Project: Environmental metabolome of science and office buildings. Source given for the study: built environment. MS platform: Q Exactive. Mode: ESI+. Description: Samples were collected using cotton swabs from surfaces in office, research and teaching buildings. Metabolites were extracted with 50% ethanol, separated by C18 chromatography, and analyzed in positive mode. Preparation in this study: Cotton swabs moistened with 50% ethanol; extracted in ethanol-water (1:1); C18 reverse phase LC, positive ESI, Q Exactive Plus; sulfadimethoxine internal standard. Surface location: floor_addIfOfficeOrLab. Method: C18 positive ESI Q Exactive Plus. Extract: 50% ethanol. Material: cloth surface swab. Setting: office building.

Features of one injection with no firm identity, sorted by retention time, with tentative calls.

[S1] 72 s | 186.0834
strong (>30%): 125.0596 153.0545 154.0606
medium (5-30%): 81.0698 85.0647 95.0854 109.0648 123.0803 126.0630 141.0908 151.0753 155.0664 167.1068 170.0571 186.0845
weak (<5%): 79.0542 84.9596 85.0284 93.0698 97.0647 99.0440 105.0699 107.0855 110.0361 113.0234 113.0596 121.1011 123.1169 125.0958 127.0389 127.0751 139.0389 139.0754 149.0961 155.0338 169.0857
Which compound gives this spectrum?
Fragments with one fitting formula: 123.0803 C8H11O+, 109.0648 C7H9O+.

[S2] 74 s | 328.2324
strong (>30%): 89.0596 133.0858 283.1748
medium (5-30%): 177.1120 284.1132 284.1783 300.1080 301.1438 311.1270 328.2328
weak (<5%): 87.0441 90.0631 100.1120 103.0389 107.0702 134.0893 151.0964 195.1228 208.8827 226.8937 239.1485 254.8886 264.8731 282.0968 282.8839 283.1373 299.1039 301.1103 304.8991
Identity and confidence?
Precursor loses C2H7N to 283.1748. [M+NH4]+ of C14H30O7; best candidate, uncertain: CCOCCOCCOCCOCCOCCOCCO.
Structure candidates for C14H30O7 [M+NH4]+, most likely first: CCOCCOCCOCCOCCOCCOCCO: 0.61 | not listed: 0.39

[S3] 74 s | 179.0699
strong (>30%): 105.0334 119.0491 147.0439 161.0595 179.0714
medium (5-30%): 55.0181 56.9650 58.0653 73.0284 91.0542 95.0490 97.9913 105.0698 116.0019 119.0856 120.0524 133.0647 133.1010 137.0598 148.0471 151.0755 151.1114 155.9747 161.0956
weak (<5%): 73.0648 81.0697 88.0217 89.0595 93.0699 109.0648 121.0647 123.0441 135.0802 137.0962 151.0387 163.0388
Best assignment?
Precursor loses H2O to 161.0595, CH4O to 147.0439, CH2O2 to 133.0647, C2H4O2 to 119.0491. C10H11O3+; most likely C10H10O3 as [M+H]+. No structure assigned.

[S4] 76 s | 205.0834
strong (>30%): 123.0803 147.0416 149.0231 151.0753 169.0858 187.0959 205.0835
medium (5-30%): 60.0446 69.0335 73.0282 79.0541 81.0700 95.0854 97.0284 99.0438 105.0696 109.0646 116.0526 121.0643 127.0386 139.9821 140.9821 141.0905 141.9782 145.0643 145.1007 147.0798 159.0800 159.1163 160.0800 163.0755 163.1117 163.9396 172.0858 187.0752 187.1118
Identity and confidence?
Best ion formula, uncertain: C10H14NaO3+.

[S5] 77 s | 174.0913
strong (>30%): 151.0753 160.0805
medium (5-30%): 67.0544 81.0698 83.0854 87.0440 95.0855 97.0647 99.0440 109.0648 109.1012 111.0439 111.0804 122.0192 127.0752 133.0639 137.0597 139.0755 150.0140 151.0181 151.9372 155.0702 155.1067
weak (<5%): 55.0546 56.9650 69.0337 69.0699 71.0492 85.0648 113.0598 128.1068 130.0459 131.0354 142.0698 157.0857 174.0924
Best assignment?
Best ion formula, uncertain: C11H12NO+. The call may need more than this one scan. Much of the strong signal is not assigned to this ion.

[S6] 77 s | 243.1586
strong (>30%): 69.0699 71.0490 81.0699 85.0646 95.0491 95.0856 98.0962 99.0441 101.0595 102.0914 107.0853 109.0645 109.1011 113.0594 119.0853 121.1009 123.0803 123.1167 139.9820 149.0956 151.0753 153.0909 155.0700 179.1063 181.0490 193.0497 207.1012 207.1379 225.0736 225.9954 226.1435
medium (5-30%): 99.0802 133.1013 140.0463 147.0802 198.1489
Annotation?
Precursor loses 2 H2O to 207.1379. C13H23O4+; most likely C13H22O4 as [M+H]+. No structure assigned.

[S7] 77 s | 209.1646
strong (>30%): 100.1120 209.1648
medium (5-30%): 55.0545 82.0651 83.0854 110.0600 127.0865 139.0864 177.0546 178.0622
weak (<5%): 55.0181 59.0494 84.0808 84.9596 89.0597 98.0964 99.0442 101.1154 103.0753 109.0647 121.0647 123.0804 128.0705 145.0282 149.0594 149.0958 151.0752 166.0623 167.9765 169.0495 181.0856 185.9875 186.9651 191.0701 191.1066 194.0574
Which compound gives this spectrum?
Best ion formula, uncertain: C12H21N2O+.

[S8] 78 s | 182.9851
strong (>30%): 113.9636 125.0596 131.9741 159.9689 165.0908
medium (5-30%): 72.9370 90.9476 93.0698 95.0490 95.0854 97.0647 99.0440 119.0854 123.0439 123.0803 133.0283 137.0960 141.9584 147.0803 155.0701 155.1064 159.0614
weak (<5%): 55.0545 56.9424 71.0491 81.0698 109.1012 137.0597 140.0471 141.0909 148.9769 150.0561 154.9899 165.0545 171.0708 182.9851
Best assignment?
Likely iron adduct ion: FeC5H7N2O2+.

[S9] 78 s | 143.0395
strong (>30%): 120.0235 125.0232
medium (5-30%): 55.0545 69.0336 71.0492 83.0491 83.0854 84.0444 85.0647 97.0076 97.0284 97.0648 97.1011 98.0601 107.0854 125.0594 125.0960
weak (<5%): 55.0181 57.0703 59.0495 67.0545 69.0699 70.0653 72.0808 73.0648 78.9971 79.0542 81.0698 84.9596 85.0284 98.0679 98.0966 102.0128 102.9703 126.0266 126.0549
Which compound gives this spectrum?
Fragments with one fitting formula: 98.0601 C5H8NO+, 97.0648 C6H9O+, 84.0444 C4H6NO+, 71.0492 C4H7O+, 69.0336 C4H5O+.

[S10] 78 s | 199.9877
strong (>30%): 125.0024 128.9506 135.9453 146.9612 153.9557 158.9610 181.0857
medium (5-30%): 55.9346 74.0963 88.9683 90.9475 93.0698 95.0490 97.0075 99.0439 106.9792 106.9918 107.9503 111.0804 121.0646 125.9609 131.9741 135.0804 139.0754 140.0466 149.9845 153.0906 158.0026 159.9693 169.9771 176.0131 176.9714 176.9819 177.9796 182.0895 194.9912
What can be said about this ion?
Likely iron adduct ion: FeC5H8N2O3+.

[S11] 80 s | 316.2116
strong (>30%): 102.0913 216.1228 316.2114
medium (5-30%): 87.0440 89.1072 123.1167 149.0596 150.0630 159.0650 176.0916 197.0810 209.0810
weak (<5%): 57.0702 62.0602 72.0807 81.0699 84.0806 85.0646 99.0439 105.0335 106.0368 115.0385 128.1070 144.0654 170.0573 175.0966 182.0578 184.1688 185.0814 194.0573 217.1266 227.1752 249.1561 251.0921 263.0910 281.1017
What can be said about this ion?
C16H30NO5+; most likely C16H29NO5 as [M+H]+. No structure assigned.
Structure candidates for C16H29NO5 [M+H]+, most likely first: COC(=O)CCC(=O)OCCN1C(C)(C)CC(O)CC1(C)C: 0.38 | C=C(CC(=O)OC)OOCCN1C(C)(C)CC(O)CC1(C)C: 0.15 | not listed: 0.47

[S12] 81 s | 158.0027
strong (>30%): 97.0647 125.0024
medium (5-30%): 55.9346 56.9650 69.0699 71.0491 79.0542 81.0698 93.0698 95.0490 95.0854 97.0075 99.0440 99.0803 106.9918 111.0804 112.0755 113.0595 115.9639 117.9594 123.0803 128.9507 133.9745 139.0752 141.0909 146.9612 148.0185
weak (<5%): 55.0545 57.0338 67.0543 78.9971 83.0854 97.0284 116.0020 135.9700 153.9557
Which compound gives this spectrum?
No confident match or formula.

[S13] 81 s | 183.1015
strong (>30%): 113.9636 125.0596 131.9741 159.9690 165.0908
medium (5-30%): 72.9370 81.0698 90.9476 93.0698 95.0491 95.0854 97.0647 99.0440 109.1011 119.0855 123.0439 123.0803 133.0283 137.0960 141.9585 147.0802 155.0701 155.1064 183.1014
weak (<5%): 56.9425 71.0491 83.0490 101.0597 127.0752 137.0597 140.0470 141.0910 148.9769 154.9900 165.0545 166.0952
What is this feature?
Precursor loses H2O to 165.0908, CO to 155.1064, CH2O2 to 137.0960, C2H4O2 to 123.0803. C10H15O3+; most likely C10H14O3 as [M+H]+. No structure assigned.

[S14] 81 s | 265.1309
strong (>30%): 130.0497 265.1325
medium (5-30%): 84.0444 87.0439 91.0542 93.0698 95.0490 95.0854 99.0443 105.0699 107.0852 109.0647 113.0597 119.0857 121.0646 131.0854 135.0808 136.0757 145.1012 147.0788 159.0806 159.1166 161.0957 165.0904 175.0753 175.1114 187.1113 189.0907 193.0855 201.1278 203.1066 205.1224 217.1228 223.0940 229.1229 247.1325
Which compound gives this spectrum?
Fragments with one fitting formula: 159.1166 C12H15+, 135.0808 C9H11O+, 130.0497 C5H8NO3+, 119.0857 C9H11+, 99.0443 C5H7O2+.

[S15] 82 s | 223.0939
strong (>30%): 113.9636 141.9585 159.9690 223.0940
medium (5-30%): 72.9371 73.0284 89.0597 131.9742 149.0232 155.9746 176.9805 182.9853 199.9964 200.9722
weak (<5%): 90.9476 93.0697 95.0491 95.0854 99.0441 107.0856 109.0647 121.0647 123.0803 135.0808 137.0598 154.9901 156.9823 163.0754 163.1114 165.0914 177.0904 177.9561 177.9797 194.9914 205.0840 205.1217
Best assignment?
Ion formula C10H16NaO4+; adduct and structure open. This ion alone may not settle the call. Much of the strong signal is not assigned to this ion.

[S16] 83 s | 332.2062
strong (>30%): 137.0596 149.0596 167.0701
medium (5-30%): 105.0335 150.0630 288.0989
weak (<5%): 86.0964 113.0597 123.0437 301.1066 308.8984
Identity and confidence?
C16H30NO6+; most likely C16H26O6 as [M+NH4]+. No structure assigned. A better scan would help confirm this.
